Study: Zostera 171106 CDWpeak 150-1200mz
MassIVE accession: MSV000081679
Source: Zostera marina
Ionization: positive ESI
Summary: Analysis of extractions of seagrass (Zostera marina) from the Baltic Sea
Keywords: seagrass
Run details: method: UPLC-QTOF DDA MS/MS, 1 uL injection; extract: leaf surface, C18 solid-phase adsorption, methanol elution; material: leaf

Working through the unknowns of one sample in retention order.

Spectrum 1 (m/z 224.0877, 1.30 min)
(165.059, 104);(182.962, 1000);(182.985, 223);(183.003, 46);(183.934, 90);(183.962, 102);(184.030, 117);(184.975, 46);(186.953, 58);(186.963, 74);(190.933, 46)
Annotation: Likely inorganic or metal-containing ion. Confidence 0.80.

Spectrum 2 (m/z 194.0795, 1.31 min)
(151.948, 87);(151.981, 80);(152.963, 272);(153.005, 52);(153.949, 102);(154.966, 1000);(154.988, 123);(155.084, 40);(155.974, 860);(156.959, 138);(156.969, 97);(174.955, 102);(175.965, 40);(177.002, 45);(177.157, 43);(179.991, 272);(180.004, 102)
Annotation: Likely inorganic or metal-containing ion. Confidence 0.80.

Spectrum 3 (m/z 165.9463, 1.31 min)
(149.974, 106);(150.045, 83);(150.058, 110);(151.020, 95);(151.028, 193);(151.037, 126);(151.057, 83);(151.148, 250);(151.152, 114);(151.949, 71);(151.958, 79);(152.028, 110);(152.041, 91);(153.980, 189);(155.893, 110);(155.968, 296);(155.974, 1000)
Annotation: Likely inorganic or metal-containing ion. This scan alone may not settle the call. Confidence 0.68.

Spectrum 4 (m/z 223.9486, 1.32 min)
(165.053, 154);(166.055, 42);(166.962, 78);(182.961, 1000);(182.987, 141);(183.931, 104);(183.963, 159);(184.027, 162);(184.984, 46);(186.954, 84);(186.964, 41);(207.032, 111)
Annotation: Likely inorganic or metal-containing ion. Confidence 0.80.

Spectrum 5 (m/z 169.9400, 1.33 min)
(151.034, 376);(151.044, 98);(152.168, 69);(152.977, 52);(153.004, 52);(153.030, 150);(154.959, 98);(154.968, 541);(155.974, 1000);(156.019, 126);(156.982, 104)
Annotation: Likely inorganic or metal-containing ion. This scan alone may not settle the call. Confidence 0.78.

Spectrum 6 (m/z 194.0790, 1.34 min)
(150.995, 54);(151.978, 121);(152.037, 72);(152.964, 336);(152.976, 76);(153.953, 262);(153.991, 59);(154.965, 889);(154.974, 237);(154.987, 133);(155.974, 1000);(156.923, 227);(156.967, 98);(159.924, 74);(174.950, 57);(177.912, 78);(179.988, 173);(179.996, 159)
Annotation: Likely inorganic or metal-containing ion. Confidence 0.80.

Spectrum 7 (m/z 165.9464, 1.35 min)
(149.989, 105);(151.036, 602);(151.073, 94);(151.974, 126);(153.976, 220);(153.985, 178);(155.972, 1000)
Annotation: Likely inorganic or metal-containing ion. This scan alone may not settle the call. Confidence 0.64.

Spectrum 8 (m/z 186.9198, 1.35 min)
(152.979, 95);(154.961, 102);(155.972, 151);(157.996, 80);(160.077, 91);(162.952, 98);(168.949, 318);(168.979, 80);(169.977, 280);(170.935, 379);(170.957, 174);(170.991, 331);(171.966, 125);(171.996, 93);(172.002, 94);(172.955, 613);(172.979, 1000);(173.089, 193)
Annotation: Likely inorganic or metal-containing ion. Confidence 0.65.

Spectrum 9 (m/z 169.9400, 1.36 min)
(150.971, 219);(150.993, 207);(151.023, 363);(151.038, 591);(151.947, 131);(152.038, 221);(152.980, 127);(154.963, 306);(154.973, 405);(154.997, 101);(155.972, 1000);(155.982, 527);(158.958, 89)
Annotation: Likely inorganic or metal-containing ion. This scan alone may not settle the call. Confidence 0.78.

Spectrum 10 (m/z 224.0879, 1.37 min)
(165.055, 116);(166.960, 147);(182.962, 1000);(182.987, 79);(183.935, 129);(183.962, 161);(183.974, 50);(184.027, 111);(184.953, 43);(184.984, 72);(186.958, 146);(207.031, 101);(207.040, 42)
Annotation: Likely inorganic or metal-containing ion. Confidence 0.80.

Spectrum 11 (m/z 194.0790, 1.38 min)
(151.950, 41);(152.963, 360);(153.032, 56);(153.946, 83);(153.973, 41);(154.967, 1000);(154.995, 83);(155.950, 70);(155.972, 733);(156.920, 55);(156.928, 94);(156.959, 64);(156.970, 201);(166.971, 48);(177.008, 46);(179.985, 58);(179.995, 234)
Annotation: Likely inorganic or metal-containing ion. Confidence 0.80.

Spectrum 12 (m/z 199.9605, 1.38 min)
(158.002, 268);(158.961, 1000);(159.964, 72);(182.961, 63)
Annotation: Likely inorganic or metal-containing ion. Confidence 0.80.

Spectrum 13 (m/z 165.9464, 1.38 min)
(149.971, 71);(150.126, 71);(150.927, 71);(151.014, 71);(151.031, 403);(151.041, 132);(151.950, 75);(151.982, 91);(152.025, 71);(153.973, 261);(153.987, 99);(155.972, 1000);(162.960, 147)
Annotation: Likely inorganic or metal-containing ion. Confidence 0.65.

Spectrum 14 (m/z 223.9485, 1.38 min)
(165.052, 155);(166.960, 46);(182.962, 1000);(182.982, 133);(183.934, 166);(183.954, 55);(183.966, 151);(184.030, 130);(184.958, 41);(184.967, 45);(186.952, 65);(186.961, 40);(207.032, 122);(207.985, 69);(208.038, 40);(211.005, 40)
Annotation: Likely inorganic or metal-containing ion. Confidence 0.80.

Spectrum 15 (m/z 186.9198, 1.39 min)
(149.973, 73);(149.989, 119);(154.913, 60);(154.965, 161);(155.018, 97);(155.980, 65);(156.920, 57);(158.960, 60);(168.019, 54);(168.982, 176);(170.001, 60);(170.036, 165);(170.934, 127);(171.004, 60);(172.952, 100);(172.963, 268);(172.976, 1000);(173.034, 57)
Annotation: Likely inorganic or metal-containing ion. Confidence 0.65.

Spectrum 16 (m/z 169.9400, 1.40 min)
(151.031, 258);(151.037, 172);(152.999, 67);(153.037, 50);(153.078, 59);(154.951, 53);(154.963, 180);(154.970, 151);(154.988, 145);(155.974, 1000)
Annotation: Likely inorganic or metal-containing ion. This scan alone may not settle the call. Confidence 0.75.

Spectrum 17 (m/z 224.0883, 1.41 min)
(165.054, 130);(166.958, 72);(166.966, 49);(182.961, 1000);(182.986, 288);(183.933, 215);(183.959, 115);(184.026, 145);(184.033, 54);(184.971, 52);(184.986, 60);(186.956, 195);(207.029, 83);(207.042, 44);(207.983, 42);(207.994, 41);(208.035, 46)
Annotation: Likely inorganic or metal-containing ion. This scan alone may not settle the call. Confidence 0.78.

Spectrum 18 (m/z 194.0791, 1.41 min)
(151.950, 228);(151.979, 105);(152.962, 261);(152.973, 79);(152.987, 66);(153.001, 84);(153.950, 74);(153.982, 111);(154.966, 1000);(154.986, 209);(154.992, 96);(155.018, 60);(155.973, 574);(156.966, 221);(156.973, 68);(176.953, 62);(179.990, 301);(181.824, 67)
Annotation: Likely inorganic or metal-containing ion. Confidence 0.80.

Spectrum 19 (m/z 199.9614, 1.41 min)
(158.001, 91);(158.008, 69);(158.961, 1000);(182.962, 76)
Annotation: Likely inorganic or metal-containing ion. Confidence 0.80.

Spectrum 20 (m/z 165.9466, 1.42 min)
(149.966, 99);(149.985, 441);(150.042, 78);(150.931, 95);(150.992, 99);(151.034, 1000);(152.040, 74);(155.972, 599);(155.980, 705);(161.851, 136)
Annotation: Likely inorganic or metal-containing ion. This scan alone may not settle the call. Confidence 0.56.

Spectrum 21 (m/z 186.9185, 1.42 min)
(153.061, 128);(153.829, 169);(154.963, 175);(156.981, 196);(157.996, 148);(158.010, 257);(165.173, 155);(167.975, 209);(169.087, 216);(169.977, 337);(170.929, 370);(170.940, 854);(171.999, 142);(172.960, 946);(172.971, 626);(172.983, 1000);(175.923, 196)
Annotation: Likely inorganic or metal-containing ion. Confidence 0.65.

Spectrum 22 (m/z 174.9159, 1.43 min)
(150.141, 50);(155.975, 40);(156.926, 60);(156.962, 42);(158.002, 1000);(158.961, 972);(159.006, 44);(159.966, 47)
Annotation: Likely inorganic or metal-containing ion. This scan alone may not settle the call. Confidence 0.74.

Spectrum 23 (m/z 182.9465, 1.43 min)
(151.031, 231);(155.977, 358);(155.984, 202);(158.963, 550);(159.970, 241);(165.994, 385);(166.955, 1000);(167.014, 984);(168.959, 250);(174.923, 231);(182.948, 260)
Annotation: Likely inorganic or metal-containing ion. Confidence 0.65.

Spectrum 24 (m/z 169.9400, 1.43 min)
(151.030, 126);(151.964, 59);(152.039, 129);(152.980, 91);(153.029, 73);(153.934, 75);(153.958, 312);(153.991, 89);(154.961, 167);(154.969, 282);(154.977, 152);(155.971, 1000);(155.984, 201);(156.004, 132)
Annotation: Likely inorganic or metal-containing ion. Confidence 0.80.

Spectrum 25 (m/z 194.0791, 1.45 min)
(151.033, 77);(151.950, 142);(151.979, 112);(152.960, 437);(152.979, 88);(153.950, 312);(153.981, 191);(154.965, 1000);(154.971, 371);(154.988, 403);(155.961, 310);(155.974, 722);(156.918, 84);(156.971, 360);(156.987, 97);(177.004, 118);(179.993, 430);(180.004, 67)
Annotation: Likely inorganic or metal-containing ion. This scan alone may not settle the call. Confidence 0.78.
